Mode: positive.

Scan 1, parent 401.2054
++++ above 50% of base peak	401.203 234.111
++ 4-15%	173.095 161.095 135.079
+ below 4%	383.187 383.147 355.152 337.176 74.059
Likely formula C22H28N2O5 ([M+H]+, ion C22H29N2O5+). This scan alone may not settle the call. Confidence 0.82. RT = 315 s.
Peak assignments: 74.059 C3H8NO+; 135.079 C9H11O+; 161.095 C11H13O+; 173.095 C12H13O+; 234.111 C13H16NO3+; 401.203 C22H29N2O5+ precursor
Ranked candidates for C22H28N2O5 [M+H]+: CC(Cc1ccc(OCC2CNC(=O)O2)cc1)NCC(O)COc1ccccc1 (in silico) 0.16; not listed 0.84

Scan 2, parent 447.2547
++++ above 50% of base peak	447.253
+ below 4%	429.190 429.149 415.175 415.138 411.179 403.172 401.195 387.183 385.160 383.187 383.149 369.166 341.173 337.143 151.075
Ion formula C20H40NaO9+; adduct and structure open. Another ion of the same compound would help confirm this. RT = 331 s

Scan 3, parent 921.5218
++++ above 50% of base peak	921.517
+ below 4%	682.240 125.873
Best ion formula, uncertain: C40H82NaO21+. This scan alone may not settle the call. RT = 295 s

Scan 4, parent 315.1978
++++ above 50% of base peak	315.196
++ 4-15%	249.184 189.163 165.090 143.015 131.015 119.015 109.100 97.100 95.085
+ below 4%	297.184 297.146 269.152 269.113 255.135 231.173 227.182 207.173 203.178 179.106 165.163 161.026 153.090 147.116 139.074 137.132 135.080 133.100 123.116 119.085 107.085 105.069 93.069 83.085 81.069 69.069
Formula candidates: C17H31O3S+, score 0.65. If C17H31O3S+: assigned ions: 249.184 C16H25O2+, 231.173 C16H23O+, 227.182 C14H27S+, 207.173 C14H23O+, 203.178 C15H23+, 189.163 C14H21+, 179.106 C11H15O2+, 165.163 C12H21+, 165.090 C10H13O2+, 161.026 C6H9O3S+, 153.090 C9H13O2+, 147.116 C11H15+, 143.015 C6H7O2S+, 139.074 C8H11O2+, 137.132 C10H17+, 135.080 C9H11O+, 133.100 C10H13+, 131.015 C5H7O2S+, 123.116 C9H15+, 119.085 C9H11+, 119.015 C4H7O2S+, 109.100 C8H13+, 107.085 C8H11+, 105.069 C8H9+, 97.100 C7H13+, 95.085 C7H11+, 93.069 C7H9+, 83.085 C6H11+, 81.069 C6H9+, 69.069 C5H9+. RT = 308 s

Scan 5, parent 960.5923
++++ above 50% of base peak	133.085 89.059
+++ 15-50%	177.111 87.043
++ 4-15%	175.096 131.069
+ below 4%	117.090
[M+NH4]+ of C42H86O22, probably OCCOCCOCCOCCOCCOCCOCCOCCOCCOCCOCCOCCOCCOCCOCCOCCOCCOCCOCCOCCOCCO. Likely class: Organooxygen compounds. Confidence 0.77. RT = 301 s.
Peak assignments: 87.043 C4H7O2+; 89.059 C4H9O2+ (*CCOCCO); 131.069 C6H11O3+; 133.085 C6H13O3+ (*CCOCCOCCO); 175.096 C8H15O4+; 177.111 C8H17O4+ (*CCOCCOCCOCCO)
Ranked candidates for C42H86O22 [M+NH4]+: OCCOCCOCCOCCOCCOCCOCCOCCOCCOCCOCCOCCOCCOCCOCCOCCOCCOCCOCCOCCOCCO 0.77; not listed 0.23

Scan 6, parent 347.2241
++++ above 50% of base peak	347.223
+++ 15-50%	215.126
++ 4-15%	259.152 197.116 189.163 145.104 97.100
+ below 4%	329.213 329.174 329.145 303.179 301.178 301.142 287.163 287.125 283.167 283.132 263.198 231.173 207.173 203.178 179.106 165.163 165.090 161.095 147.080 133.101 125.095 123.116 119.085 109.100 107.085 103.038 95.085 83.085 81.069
Low-mass fragments fit 165.163 C12H21+, 133.101 C10H13+, 125.095 C8H13O+, 123.116 C9H15+, 119.085 C9H11+, 109.100 C8H13+, 107.085 C8H11+, 103.038 C4H7O3+, 97.100 C7H13+, 95.085 C7H11+, 83.085 C6H11+, 81.069 C6H9+. RT = 326 s

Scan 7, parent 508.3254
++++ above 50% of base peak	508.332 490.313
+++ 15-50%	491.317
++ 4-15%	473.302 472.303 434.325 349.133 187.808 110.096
Neutral losses: H2O to 490.313, 2 H2O to 472.303, C2H2O3 to 434.325. RT = 324 s

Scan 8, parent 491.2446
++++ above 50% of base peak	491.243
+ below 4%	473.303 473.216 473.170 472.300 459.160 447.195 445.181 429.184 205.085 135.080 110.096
Ion formula C21H40NaO11+; adduct and structure open. Another ion of the same compound would help confirm this. RT = 323 s

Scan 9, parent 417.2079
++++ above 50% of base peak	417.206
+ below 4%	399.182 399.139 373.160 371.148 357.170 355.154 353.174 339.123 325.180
Ion formula C18H34NaO9+; adduct and structure open. Another ion of the same compound would help confirm this. RT = 302 s

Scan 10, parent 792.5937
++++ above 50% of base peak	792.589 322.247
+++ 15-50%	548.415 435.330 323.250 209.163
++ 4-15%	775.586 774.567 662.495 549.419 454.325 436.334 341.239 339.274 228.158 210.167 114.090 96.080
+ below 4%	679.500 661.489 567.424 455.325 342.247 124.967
Low-mass fragments fit 114.090 C6H12NO+, 96.080 C6H10N+. RT = 292 s

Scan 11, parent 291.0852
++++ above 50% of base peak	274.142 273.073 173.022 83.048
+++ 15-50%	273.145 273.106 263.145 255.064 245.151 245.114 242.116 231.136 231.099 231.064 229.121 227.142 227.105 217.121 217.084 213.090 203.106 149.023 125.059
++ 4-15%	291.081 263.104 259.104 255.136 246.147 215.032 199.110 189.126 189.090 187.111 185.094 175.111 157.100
Likely formula C15H14O6 ([M+H]+, ion C15H15O6+). RT = 307 s

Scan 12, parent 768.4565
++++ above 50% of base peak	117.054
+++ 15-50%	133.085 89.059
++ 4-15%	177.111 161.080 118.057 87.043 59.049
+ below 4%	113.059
[M+NH4]+ of C33H66O18; best candidate, uncertain: COC(=O)COCCOCCOCCOCCOCCOCCOCCOCCOCCOCCOCCOCCOCCOCCOCCO. Likely class: Carboxylic acids and derivatives. Confidence 0.52. RT = 306 s.
Peak assignments: 59.049 C3H7O+; 87.043 C4H7O2+; 89.059 C4H9O2+; 117.054 C5H9O3+; 133.085 C6H13O3+; 161.080 C7H13O4+; 177.111 C8H17O4+
Ranked candidates for C33H66O18 [M+NH4]+: COC(=O)COCCOCCOCCOCCOCCOCCOCCOCCOCCOCCOCCOCCOCCOCCOCCO 0.52; O=C(O)CCOCCOCCOCCOCCOCCOCCOCCOCCOCCOCCOCCOCCOCCOCCOCCO 0.09; not listed 0.39

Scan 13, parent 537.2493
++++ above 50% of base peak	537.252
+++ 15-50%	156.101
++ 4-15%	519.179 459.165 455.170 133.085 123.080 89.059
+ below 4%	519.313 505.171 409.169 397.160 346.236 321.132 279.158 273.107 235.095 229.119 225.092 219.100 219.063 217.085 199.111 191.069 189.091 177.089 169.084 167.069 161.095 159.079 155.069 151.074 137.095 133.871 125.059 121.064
Low-mass fragments fit 167.069 C9H11O3+, 156.101 C8H14NO2+, 155.069 C8H11O3+, 151.074 C9H11O2+, 137.095 C9H13O+, 133.085 C6H13O3+, 125.059 C7H9O2+, 123.080 C8H11O+, 121.064 C8H9O+, 89.059 C4H9O2+. RT = 306 s

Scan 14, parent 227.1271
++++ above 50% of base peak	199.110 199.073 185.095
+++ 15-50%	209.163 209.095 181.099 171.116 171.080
Ion formula C12H19O4+; adduct and structure open. This scan alone may not settle the call. RT = 311 s

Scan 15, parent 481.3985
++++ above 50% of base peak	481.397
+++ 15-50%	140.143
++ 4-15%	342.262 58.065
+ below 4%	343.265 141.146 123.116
Likely formula C28H52N2O4 ([M+H]+, ion C28H53N2O4+). Likely class: Fatty Acyls. Confidence 0.99. RT = 321 s.
Peak assignments: 58.065 C3H8N+; 123.116 C9H15+; 140.143 C9H18N+; 342.262 C19H36NO4+; 481.397 C28H53N2O4+ precursor
Ranked candidates for C28H52N2O4 [M+H]+: Bis(2,2,6,6-tetramethyl-4-piperidyl)sebacate, CC1(C)CC(OC(=O)CCCCCCCCC(=O)OC2CC(C)(C)NC(C)(C)C2)CC(C)(C)N1 0.30; CCCCCCCC(C(=O)OC1CC(C)(C)NC(C)(C)C1)C(=O)OC1CC(C)(C)NC(C)(C)C1 0.04; not listed 0.66

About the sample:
Source given for the study: environmental samples
Mass spectrometer: LTQ Orbitrap Elite
Study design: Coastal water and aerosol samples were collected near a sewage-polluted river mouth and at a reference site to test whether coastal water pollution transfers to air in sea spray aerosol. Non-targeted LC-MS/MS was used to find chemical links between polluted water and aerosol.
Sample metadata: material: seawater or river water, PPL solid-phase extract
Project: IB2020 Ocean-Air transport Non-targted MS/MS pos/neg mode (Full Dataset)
